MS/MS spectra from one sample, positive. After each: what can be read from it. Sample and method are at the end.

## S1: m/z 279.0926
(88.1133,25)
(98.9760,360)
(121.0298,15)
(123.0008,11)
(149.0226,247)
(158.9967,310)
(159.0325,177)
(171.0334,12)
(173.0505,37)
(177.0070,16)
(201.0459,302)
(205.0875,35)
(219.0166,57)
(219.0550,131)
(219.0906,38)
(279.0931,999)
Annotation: Ion formula C18H16OP+; adduct and structure open. Elutes at 0.9 min.

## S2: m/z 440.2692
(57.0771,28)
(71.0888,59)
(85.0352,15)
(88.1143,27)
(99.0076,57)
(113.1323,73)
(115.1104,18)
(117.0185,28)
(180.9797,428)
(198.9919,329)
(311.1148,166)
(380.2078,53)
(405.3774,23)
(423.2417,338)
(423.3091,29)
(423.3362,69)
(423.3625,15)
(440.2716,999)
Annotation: Losses from the precursor: NH3 to 423.2417. Fragments with one fitting formula: 113.1323 C8H17+, 99.0076 C4H3O3+. Tentative formulas, best first: C20H42NO7S+ 0.30. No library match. Elutes at 0.9 min.

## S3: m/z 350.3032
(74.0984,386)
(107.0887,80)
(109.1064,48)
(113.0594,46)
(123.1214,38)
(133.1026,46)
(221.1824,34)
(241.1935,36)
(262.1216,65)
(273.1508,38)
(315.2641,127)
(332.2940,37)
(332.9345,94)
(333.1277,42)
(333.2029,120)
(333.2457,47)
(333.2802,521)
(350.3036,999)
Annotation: Ion formula C22H40NO2+; adduct and structure open. Elutes at 0.8 min.

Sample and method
Organism: Homo sapiens
Run details: genotype: ACADM knockdown (shACADM6); material: cultured cells; strain: GSC 8-11
Dataset: Metabolomics Workbench ST000819 - GNPS - Looking for changes in lipid levels with knock out of ACADM (shACADM) (part II)
